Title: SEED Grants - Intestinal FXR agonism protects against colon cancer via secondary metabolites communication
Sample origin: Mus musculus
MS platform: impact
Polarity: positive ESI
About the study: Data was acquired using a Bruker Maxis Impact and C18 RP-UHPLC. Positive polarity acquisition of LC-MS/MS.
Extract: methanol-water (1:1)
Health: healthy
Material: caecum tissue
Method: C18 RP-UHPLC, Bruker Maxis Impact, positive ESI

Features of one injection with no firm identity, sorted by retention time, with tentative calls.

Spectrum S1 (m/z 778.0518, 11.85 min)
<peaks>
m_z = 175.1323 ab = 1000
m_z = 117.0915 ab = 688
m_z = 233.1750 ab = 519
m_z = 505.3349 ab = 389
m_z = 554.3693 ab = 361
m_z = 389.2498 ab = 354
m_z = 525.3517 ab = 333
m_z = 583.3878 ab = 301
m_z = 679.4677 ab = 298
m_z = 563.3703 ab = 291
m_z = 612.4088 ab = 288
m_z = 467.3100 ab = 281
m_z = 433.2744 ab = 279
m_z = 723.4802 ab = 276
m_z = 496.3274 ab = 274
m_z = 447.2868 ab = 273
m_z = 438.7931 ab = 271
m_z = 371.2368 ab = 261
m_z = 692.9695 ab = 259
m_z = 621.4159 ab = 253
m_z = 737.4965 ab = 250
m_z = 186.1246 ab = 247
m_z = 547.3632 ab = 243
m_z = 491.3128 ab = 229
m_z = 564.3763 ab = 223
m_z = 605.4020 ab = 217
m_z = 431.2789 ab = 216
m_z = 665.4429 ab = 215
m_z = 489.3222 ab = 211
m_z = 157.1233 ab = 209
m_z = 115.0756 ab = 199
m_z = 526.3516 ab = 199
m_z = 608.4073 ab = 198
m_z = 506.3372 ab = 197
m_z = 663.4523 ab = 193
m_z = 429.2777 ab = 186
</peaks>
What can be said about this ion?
Fragments with one fitting formula: 117.0915 C6H13O2+, 115.0756 C6H11O2+. No formula scored well. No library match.

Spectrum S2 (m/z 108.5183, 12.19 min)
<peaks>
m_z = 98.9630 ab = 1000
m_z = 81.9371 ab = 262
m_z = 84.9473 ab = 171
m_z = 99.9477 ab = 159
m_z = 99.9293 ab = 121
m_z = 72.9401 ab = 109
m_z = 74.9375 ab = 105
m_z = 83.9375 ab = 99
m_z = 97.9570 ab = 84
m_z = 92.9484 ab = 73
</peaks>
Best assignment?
Likely inorganic or metal-containing ion.

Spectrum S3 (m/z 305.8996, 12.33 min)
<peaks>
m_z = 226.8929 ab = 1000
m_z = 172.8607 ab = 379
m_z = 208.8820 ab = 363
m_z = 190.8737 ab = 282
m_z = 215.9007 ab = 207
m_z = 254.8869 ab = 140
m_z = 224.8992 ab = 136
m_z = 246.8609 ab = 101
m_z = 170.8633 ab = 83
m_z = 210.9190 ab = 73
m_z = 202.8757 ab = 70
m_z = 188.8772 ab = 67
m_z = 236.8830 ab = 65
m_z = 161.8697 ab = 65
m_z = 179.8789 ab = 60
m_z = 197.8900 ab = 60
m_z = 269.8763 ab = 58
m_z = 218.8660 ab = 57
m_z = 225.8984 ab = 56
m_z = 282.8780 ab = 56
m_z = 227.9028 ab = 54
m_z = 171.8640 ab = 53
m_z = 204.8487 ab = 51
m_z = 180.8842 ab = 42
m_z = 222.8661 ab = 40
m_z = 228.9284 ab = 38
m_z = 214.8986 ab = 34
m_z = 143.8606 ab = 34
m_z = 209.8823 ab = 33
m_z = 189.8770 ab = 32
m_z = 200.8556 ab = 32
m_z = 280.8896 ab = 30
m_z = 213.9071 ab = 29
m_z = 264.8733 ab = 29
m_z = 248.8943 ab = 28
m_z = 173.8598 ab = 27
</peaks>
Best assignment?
Likely inorganic or metal-containing ion.

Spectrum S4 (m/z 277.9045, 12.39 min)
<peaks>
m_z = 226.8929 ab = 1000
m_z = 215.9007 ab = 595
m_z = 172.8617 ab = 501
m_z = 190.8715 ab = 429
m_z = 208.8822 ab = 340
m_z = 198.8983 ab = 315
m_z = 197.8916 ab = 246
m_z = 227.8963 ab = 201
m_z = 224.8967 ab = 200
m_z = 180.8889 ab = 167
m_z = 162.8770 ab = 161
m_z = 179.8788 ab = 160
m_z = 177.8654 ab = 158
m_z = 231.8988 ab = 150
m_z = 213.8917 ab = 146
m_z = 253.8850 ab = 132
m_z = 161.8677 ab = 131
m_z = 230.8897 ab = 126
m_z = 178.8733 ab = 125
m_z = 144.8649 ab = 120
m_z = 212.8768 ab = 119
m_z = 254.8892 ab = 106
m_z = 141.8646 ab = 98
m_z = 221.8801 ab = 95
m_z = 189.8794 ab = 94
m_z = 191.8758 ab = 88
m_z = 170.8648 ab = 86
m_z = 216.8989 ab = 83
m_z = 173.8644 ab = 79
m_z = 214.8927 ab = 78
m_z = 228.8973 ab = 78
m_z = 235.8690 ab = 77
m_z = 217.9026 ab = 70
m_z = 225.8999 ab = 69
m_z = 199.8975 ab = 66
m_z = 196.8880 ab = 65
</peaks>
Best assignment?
Likely inorganic or metal-containing ion.

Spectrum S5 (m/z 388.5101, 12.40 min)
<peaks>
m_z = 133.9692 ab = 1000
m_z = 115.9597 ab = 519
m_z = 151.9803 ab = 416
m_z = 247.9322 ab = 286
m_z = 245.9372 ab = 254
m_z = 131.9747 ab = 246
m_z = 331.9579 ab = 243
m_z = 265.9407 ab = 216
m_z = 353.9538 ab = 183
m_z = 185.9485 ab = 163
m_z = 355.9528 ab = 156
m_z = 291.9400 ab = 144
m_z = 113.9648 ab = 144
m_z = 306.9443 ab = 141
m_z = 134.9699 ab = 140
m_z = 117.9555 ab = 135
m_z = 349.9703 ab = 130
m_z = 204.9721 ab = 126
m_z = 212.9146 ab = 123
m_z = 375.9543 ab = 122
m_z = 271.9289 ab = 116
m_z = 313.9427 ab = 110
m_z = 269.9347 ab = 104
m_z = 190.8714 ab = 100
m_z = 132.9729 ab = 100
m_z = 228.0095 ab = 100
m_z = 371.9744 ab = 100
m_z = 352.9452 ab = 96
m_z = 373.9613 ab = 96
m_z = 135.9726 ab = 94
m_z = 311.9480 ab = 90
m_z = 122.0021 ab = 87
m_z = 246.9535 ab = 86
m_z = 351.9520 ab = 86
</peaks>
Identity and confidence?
Likely inorganic or metal-containing ion.

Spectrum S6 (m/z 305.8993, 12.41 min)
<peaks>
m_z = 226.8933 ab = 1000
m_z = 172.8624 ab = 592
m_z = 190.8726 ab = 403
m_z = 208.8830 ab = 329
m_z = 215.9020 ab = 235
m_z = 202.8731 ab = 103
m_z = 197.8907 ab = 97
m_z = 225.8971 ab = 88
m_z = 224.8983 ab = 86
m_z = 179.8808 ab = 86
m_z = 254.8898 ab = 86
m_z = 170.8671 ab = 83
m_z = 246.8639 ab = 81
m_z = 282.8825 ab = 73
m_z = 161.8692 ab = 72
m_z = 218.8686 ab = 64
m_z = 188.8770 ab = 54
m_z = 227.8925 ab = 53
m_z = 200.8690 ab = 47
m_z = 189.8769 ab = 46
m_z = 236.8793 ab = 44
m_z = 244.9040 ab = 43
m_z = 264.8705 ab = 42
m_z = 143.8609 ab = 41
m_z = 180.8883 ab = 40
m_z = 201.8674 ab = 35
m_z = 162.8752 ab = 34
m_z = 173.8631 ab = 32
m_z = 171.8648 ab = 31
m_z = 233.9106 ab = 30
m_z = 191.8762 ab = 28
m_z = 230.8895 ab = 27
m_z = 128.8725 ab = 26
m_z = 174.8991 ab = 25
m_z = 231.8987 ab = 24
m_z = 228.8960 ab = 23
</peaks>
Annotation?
Likely inorganic or metal-containing ion.

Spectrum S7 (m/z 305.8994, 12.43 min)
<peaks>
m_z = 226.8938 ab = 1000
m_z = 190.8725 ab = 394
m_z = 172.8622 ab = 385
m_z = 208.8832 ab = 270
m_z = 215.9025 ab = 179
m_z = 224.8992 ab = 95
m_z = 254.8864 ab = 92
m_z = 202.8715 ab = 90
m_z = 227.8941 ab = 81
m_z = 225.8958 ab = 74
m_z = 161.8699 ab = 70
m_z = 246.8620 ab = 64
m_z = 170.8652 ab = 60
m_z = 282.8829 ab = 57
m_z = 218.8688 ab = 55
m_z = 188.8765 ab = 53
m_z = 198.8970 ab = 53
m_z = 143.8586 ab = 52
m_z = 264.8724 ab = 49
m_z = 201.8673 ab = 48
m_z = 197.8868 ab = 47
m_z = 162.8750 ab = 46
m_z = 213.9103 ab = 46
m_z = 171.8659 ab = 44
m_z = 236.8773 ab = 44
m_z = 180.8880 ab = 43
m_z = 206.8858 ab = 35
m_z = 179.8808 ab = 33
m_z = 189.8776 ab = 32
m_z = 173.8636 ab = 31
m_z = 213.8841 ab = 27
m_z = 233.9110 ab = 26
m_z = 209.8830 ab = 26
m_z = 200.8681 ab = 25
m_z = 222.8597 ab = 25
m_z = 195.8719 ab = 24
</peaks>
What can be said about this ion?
Likely inorganic or metal-containing ion.

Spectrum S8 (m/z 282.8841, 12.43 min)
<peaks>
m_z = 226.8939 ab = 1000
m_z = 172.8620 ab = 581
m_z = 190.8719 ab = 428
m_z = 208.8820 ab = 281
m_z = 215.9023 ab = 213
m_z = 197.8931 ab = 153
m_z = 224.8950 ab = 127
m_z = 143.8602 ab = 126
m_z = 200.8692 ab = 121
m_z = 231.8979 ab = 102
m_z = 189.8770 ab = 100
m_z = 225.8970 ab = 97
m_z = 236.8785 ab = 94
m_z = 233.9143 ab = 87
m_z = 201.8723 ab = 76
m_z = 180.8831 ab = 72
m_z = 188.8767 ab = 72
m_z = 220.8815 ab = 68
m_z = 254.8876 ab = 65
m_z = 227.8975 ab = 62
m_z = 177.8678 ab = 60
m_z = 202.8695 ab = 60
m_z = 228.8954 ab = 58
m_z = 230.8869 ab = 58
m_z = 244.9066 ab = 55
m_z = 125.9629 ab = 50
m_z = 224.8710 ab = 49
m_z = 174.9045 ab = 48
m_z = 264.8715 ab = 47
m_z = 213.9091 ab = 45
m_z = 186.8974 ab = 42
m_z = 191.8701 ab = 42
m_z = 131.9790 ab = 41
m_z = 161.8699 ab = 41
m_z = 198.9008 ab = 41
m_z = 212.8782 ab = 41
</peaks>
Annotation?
Likely inorganic or metal-containing ion.

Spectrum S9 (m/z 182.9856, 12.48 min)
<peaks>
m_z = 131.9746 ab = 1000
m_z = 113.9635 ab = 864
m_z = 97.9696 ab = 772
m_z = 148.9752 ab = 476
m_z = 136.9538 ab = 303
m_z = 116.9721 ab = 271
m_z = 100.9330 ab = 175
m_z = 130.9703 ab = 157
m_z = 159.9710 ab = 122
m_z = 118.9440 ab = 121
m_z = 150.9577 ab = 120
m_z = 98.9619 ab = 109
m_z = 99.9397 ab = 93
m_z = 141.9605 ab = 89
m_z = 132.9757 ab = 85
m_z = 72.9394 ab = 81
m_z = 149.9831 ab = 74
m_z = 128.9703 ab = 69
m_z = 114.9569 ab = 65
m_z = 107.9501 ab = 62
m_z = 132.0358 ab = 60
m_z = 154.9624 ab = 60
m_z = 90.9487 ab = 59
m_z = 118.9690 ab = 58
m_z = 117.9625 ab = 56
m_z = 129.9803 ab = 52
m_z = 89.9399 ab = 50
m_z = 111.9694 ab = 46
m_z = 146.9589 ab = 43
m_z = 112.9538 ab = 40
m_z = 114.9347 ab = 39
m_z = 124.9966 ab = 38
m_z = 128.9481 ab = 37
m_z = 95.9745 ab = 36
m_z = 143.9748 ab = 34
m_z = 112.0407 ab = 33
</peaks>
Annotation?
Likely inorganic or metal-containing ion.
